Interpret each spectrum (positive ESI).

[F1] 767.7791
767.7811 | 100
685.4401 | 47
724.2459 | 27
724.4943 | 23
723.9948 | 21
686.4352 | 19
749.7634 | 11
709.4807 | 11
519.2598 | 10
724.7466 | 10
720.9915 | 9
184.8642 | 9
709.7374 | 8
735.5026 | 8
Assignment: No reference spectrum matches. No formula scored well. Observed at 7.3 min.

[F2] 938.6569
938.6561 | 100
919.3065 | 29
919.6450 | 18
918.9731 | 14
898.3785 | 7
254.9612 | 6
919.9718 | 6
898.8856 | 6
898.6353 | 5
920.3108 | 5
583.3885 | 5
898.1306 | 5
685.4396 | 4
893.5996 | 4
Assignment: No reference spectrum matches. No formula scored well. Losses from the precursor: C2H7N to 893.5996. Observed at 8.0 min.

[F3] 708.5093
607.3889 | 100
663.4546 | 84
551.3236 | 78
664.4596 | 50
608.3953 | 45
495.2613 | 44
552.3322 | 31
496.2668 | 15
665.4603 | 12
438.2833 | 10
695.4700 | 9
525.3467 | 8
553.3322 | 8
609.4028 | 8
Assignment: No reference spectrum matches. Candidate ion formulas, none certain: C37H76NO7P2+ (score 0.19, explains 71%). Observed at 8.3 min.

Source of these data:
Species: Paenibacillus
MS platform: impact HD
Material: bacterial culture extract
Medium: Nutrient Broth
Time: 96 h
Title: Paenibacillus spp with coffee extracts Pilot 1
Tags: Paenibacillus, Coffee
